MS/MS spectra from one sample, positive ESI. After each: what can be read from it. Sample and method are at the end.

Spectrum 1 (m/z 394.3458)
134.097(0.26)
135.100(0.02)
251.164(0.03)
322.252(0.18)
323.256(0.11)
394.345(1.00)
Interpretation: [M+H]+ of C28H43N, probably DODPA, CC(C)(C)CC(C)(C)c1ccc(Nc2ccc(C(C)(C)CC(C)(C)C)cc2)cc1. Observed at 10.1 min.
Structure candidates for C28H43N [M+H]+, most likely first: 0.70 DODPA, CC(C)(C)CC(C)(C)c1ccc(Nc2ccc(C(C)(C)CC(C)(C)C)cc2)cc1 | 0.12 CCCCCC(C)(C)c1ccc(Nc2ccc(C(C)(C)CCCCC)cc2)cc1 | 0.04 CCC(C)(C)C(C)(C)c1ccc(Nc2ccc(C(C)(C)C(C)(C)CC)cc2)cc1 | 0.14 other
Annotated peaks: m/z 134.097 C9H12N+ | m/z 322.252 C23H32N+ from *C(C)(C)c1ccc(Nc2ccc(C(C)(C)CC(C)(C)C)cc2)cc1 | m/z 394.345 precursor

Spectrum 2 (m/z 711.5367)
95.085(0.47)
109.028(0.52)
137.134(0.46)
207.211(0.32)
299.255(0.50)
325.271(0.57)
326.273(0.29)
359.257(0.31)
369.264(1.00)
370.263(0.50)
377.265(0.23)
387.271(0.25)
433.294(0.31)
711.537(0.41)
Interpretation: By mass alone: 137.134 C10H17+. Observed at 10.1 min.

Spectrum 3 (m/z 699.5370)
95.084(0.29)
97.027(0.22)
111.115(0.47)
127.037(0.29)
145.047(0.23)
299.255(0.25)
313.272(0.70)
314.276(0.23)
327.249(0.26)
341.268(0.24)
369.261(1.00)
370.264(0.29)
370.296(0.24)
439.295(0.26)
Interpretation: By mass alone: 111.115 C8H15+. Observed at 10.1 min.

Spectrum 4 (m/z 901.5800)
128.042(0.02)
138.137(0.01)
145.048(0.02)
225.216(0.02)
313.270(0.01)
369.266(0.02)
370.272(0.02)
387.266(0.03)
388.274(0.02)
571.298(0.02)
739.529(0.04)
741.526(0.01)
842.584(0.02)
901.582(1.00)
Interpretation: Mass differences fit C6H10O5 to 739.529. Observed at 10.2 min.

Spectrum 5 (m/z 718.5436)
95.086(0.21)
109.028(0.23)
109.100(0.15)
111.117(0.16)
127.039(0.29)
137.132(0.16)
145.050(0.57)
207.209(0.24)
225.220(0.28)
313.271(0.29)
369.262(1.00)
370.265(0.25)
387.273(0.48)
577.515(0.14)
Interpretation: Ion formula probably C39H77NO8P+. This scan alone may not settle the call. Observed at 10.2 min.
Annotated peaks: m/z 95.086 C7H11+ | m/z 109.028 C6H5O2+ | m/z 109.100 C8H13+ | m/z 111.117 C8H15+ | m/z 127.039 C6H7O3+ | m/z 137.132 C10H17+ | m/z 145.050 C6H9O4+ | m/z 207.209 C15H27+ | m/z 225.220 C15H29O+ | m/z 313.271 C19H37O3+

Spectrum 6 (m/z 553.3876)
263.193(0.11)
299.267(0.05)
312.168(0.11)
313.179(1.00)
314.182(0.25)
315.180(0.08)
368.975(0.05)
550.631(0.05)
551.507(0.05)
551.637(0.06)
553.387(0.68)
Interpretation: [M+Na]+ of C33H54O5; a weak lead is vitamin e succinate, Cc1c(C)c2c(c(C)c1OC(=O)CCC(=O)O)CCC(C)(CCCC(C)CCCC(C)CCCC(C)C)O2 or something close to it. This scan alone may not settle the call. Observed at 10.3 min.
Structure candidates for C33H54O5 [M+Na]+, most likely first: 0.56 vitamin e succinate, Cc1c(C)c2c(c(C)c1OC(=O)CCC(=O)O)CCC(C)(CCCC(C)CCCC(C)CCCC(C)C)O2 | 0.09 CC(=O)Oc1c(C)c(C)c2c(c1C)CC(OC(C)=O)C(C)(CCCC(C)CCCC(C)CCCC(C)C)O2 | 0.04 CC(=O)OCC(=O)Oc1c(C)c(C)c2c(c1C)CCC(C)(CCCC(C)CCCC(C)CCCC(C)C)O2 | 0.31 other

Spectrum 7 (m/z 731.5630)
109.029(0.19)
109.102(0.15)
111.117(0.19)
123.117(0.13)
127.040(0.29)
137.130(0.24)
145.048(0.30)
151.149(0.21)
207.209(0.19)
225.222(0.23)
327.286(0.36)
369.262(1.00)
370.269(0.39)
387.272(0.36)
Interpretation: Ion formula probably C41H79O10+. Observed at 10.4 min.
Annotated peaks: m/z 109.029 C6H5O2+ | m/z 109.102 C8H13+ | m/z 111.117 C8H15+ | m/z 123.117 C9H15+ | m/z 127.040 C6H7O3+ | m/z 145.048 C6H9O4+ | m/z 151.149 C11H19+ | m/z 207.209 C15H27+ | m/z 225.222 C15H29O+ | m/z 327.286 C20H39O3+

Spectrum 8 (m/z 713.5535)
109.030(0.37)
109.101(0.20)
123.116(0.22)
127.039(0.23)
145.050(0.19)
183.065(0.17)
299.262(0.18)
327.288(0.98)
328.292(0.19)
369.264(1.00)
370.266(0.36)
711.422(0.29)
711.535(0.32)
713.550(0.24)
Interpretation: Ion formula probably C41H77O9+. This ion alone may not settle the call. Observed at 10.4 min.
Annotated peaks: m/z 109.030 C6H5O2+ | m/z 109.101 C8H13+ | m/z 123.116 C9H15+ | m/z 127.039 C6H7O3+ | m/z 145.050 C6H9O4+ | m/z 183.065 C9H11O4+ | m/z 327.288 C20H39O3+ | m/z 369.264 C21H37O5+ | m/z 713.550 precursor

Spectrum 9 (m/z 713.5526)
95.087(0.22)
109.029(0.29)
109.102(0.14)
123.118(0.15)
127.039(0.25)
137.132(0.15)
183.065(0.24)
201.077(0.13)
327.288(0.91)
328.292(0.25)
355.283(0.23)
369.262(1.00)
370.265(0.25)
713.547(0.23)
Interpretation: Ion formula probably C41H77O9+. This ion alone may not settle the call. Observed at 10.5 min.
Annotated peaks: m/z 95.087 C7H11+ | m/z 109.029 C6H5O2+ | m/z 109.102 C8H13+ | m/z 123.118 C9H15+ | m/z 127.039 C6H7O3+ | m/z 137.132 C10H17+ | m/z 183.065 C9H11O4+ | m/z 201.077 C9H13O5+ | m/z 327.288 C20H39O3+ | m/z 355.283 C21H39O4+

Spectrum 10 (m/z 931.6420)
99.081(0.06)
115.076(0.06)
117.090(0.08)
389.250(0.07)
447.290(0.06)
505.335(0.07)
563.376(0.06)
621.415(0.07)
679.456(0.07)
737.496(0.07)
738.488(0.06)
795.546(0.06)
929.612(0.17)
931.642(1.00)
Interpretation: No annotation. Observed at 11.0 min.

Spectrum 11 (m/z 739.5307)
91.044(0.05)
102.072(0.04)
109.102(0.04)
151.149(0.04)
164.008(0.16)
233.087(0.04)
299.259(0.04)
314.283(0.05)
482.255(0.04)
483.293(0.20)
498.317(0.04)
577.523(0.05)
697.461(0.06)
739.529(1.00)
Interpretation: By mass alone: 151.149 C11H19+, 109.102 C8H13+. Observed at 11.0 min.

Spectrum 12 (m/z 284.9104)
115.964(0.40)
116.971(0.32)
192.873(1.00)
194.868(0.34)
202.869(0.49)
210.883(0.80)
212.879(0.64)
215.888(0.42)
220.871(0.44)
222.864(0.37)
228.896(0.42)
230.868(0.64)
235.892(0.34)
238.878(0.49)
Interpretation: Likely inorganic or metal-containing ion. Observed at 11.1 min.

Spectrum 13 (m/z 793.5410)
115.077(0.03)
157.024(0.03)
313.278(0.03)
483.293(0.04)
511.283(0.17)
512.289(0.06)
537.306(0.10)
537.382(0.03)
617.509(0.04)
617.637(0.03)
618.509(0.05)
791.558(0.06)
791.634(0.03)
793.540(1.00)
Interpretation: Ion formula probably C43H78NaO11+. This scan alone may not settle the call. Observed at 11.1 min.
Annotated peaks: m/z 115.077 C6H11O2+ | m/z 511.283 C25H44NaO9+ | m/z 537.306 C27H46NaO9+ | m/z 617.509 C37H70NaO5+ | m/z 793.540 precursor

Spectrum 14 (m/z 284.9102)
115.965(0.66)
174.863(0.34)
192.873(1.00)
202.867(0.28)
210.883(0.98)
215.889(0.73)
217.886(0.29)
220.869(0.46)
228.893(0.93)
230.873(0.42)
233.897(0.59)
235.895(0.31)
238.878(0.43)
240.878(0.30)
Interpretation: Likely inorganic or metal-containing ion. This scan alone may not settle the call. Observed at 11.1 min.

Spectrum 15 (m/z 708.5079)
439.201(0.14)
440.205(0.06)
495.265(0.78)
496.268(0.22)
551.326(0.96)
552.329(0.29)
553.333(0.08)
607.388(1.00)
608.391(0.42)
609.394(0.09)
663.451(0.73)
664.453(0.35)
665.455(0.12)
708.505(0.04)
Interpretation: Mass differences fit C2H7N to 663.451. Candidate ion formulas, none certain: C40H70NO9+ 0.10. Observed at 11.5 min.

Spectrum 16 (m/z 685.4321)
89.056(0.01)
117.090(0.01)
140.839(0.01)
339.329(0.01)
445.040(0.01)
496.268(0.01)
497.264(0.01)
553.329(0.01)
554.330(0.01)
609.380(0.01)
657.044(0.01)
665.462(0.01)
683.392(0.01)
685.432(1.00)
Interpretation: Ion formula probably C42H63NaO4P+. This ion alone may not settle the call. Observed at 11.5 min.

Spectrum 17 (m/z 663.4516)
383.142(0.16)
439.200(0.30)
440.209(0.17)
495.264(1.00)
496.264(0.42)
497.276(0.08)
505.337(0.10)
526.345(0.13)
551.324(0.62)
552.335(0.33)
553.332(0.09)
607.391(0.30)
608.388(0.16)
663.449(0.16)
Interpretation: [M+H]+ of C42H63O4P, probably Tris(2,4-di-tert-butylphenyl)phosphate, CC(C)(C)c1ccc(OP(=O)(Oc2ccc(C(C)(C)C)cc2C(C)(C)C)Oc2ccc(C(C)(C)C)cc2C(C)(C)C)c(C(C)(C)C)c1. Likely class: Organic phosphoric acids and derivatives. Observed at 11.6 min.
Structure candidates for C42H63O4P [M+H]+, most likely first: 0.81 Tris(2,4-di-tert-butylphenyl)phosphate, CC(C)(C)c1ccc(OP(=O)(Oc2ccc(C(C)(C)C)cc2C(C)(C)C)Oc2ccc(C(C)(C)C)cc2C(C)(C)C)c(C(C)(C)C)c1 | 0.19 other
Annotated peaks: m/z 383.142 C22H24O4P+ | m/z 439.200 C26H32O4P+ | m/z 495.264 C30H40O4P+ | m/z 551.324 C34H48O4P+ | m/z 607.391 C38H56O4P+ (loss of C4H8) | m/z 663.449 precursor

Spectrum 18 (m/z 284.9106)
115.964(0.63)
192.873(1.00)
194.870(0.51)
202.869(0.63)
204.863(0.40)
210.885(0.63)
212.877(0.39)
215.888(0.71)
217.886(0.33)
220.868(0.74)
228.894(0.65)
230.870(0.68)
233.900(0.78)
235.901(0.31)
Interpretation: Likely inorganic or metal-containing ion. Observed at 11.6 min.

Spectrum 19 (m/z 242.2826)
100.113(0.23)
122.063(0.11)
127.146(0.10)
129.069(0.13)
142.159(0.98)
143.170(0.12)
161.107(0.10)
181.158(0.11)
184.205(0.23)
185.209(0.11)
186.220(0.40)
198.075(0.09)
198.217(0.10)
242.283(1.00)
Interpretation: Tentatively Tetrabutylammonium, CCCC[N+](CCCC)(CCCC)CCCC (C16H36N, [M]+). Observed at 14.0 min.
Structure candidates for C16H36N [M]+, most likely first: 0.61 Tetrabutylammonium, CCCC[N+](CCCC)(CCCC)CCCC | 0.03 tributyl(2-methylpropyl)azanium, CCCC[N+](CCCC)(CCCC)CC(C)C | 0.36 other
Annotated peaks: m/z 100.113 C6H14N+ | m/z 142.159 C9H20N+ | m/z 184.205 C12H26N+ (loss of C4H10) | m/z 186.220 C12H28N+ (loss of C4H8) | m/z 242.283 precursor

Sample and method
Source given for the study: environmental samples
MS platform: maXis
Preparation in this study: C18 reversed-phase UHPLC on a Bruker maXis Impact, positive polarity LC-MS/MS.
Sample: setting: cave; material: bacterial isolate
Data set: Cave Bacteria Metabolic Profiling
Keywords: Cave Bacteria
